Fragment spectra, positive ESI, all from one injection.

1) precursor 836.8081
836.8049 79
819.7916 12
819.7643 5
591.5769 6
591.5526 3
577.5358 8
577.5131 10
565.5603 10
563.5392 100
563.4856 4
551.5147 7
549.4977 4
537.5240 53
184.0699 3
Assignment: Ion formula probably C53H106NO5+. RT 11.0 min.
Peaks:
  836.8049 = precursor
  563.5392 = C37H71O3+
  537.5240 = C35H69O3+

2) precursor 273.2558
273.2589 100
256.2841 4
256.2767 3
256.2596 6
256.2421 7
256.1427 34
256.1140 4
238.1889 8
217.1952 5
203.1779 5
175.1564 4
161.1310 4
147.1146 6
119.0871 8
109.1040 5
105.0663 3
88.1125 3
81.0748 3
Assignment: By mass alone: 88.1125 C5H14N+. RT 11.0 min.

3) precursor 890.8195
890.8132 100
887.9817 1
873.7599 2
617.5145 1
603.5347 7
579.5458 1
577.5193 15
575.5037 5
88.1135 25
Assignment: Composition C56H108NO6+; not identified further. Class: Glycerolipids. This scan alone may not settle the call. (p = 0.94). RT 10.1 min.
Peaks:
  890.8132 = precursor
  603.5347 = C39H71O4+
  577.5193 = C37H69O4+
  575.5037 = C37H67O4+

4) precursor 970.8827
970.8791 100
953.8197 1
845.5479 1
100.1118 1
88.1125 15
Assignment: Ion formula probably C62H116NO6+. (p = 0.80). RT 10.5 min.

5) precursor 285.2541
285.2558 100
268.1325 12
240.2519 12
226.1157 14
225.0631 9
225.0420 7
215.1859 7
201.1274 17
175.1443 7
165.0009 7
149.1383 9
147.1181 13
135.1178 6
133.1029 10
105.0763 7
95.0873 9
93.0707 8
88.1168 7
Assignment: No confident match or formula. RT 11.0 min.

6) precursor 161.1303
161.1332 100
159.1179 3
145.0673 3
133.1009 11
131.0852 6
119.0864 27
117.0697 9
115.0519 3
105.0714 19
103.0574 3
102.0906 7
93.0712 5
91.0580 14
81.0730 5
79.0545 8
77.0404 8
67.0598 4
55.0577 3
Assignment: By mass alone: 133.1009 C10H13+, 131.0852 C10H11+, 117.0697 C9H9+. RT 11.0 min.

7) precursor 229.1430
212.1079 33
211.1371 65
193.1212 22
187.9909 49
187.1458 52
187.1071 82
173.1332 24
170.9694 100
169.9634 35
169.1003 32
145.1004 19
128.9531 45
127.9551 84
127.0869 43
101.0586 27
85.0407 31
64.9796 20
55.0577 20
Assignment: Precursor loses 2 H2O to 193.1212. RT 11.5 min.

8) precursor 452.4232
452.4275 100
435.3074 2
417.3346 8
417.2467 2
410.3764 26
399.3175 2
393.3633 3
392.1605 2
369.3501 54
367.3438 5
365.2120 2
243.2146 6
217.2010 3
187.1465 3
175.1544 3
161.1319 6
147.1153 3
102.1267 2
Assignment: Precursor loses C3H6 to 410.3764. By mass alone: 161.1319 C12H17+. RT 11.0 min.

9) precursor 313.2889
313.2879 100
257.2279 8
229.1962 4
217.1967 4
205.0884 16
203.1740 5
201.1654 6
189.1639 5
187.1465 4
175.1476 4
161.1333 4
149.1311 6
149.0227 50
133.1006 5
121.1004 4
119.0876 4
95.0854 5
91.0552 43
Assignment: By mass alone: 161.1333 C12H17+, 133.1006 C10H13+, 121.1004 C9H13+, 95.0854 C7H11+. RT 10.7 min.

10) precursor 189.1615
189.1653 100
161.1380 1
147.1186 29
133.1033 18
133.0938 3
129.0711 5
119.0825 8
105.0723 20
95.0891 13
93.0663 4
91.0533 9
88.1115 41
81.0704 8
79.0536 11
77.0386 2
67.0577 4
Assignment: By mass alone: 81.0704 C6H9+, 79.0536 C6H7+. RT 11.0 min.

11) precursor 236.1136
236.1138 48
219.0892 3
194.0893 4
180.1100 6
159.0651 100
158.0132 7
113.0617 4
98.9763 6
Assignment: Likely triacetin, CC(=O)OCC(COC(C)=O)OC(C)=O or a close isomer (C9H14O6, [M+NH4]+). (p = 0.78). RT 11.7 min.
Peaks:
  236.1138 = precursor
  159.0651 = C7H11O4+ (C2H7NO2 lost)
Structure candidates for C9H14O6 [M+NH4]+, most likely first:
  0.40 triacetin, CC(=O)OCC(COC(C)=O)OC(C)=O
  0.60 something else

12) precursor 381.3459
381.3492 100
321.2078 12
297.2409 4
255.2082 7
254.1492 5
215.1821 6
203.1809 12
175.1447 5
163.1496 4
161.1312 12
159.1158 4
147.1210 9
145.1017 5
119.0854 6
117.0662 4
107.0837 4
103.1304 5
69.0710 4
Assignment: By mass alone: 145.1017 C11H13+, 119.0854 C9H11+. RT 10.9 min.

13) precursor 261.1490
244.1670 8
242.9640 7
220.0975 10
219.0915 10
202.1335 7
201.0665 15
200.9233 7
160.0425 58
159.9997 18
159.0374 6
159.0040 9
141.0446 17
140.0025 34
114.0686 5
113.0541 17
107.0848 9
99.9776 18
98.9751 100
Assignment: By mass alone: 107.0848 C8H11+. RT 11.3 min.

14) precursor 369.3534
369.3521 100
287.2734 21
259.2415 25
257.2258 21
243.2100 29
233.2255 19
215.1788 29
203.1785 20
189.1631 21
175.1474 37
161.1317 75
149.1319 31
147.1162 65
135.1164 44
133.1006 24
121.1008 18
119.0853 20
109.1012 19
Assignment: Tentatively Cholesterol, CC(C)CCCC(C)C1CCC2C3CC=C4CC(O)CCC4(C)C3CCC12C or a related isomer (C27H46O, [M+H-H2O]+). Class: Steroids and steroid derivatives. (p = 0.61). RT 10.9 min.
Peaks:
  369.3521 = precursor
  287.2734 = C21H35+ (C6H10 lost)
  259.2415 = C19H31+
  257.2258 = C19H29+
  243.2100 = C18H27+
  233.2255 = C17H29+
  215.1788 = C16H23+
  203.1785 = C15H23+
  189.1631 = C14H21+
  175.1474 = C13H19+
  161.1317 = C12H17+
  149.1319 = C11H17+
  147.1162 = C11H15+
  135.1164 = C10H15+
  133.1006 = C10H13+
  121.1008 = C9H13+
  119.0853 = C9H11+
  109.1012 = C8H13+
Structure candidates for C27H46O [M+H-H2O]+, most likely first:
  0.42 Cholesterol, CC(C)CCCC(C)C1CCC2C3CC=C4CC(O)CCC4(C)C3CCC12C
  0.58 something else

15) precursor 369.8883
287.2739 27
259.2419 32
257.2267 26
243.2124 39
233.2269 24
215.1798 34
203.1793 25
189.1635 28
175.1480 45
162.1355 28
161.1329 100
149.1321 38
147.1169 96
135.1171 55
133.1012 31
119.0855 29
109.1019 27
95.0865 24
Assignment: By mass alone: 161.1329 C12H17+, 149.1321 C11H17+, 147.1169 C11H15+, 135.1171 C10H15+, 133.1012 C10H13+, 119.0855 C9H11+, 109.1019 C8H13+. RT 11.0 min.

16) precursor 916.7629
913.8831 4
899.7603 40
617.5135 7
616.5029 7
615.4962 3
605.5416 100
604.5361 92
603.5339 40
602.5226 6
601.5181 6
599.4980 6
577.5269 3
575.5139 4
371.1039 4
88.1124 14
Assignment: Ion formula probably C56H102NO8+. RT 10.0 min.

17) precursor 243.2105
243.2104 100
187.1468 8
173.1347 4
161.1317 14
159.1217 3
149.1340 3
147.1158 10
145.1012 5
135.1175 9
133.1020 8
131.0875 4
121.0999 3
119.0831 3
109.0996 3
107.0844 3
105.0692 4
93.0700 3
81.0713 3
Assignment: Ion formula probably C18H27+. This scan alone may not settle the call. RT 11.0 min.

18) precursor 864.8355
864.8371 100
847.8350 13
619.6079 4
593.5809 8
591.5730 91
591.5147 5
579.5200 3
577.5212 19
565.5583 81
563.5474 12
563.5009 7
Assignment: Ion formula probably C55H108NO5+. RT 11.2 min.

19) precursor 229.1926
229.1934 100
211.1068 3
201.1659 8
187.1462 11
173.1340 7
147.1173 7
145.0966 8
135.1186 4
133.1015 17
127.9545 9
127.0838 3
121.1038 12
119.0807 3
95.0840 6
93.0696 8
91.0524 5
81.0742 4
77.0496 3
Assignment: Precursor loses C3H6 to 187.1462. By mass alone: 93.0696 C7H9+. RT 11.0 min.

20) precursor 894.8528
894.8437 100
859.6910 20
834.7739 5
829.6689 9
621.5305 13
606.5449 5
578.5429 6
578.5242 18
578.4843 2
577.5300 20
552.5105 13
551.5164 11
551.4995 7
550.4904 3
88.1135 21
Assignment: Ion formula probably C56H112NO6+. RT 10.6 min.

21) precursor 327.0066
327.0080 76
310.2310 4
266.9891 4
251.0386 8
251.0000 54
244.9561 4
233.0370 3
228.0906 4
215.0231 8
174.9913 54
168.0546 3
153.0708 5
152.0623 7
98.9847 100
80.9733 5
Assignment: C9H19Cl3O4P+; most likely C9H18Cl3O4P as [M+H]+. No structure assigned. Class: Organic phosphoric acids and derivatives. (p = 0.86). RT 11.3 min.
Peaks:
  327.0080 = precursor
  174.9913 = C3H9ClO4P+
Structure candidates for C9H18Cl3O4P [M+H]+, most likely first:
  0.14 Tris(1-chloro-2-propyl)phosphate, CC(CCl)OP(=O)(OC(C)CCl)OC(C)CCl
  0.03 Tris(3-chloropropyl) phosphate, O=P(OCCCCl)(OCCCCl)OCCCCl
  0.83 something else

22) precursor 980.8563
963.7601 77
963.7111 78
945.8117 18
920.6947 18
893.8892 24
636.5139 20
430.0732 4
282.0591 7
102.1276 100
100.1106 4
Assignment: Ion formula probably C63H112NO6+. The selected precursor is its M+2 isotope peak. RT 10.1 min.

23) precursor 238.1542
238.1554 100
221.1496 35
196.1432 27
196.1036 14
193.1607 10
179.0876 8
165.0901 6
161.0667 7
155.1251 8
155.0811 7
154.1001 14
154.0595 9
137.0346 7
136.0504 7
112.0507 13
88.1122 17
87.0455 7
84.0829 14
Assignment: Precursor loses C2H2O to 196.1432. By mass alone: 88.1122 C5H14N+. RT 11.7 min.

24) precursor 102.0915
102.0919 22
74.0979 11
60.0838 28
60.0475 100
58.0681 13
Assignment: Ion formula probably C5H12NO+. Some main peaks are unassigned, so the spectrum may be mixed. RT 11.4 min.

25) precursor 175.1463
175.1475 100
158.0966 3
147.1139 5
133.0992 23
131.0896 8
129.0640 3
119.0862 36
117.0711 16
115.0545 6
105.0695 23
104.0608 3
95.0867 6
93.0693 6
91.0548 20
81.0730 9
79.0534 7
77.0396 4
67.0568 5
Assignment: Precursor loses C2H4 to 147.1139, C3H6 to 133.0992. By mass alone: 105.0695 C8H9+, 93.0693 C7H9+, 79.0534 C6H7+. RT 11.0 min.

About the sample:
Source given for the study: Homo sapiens
Study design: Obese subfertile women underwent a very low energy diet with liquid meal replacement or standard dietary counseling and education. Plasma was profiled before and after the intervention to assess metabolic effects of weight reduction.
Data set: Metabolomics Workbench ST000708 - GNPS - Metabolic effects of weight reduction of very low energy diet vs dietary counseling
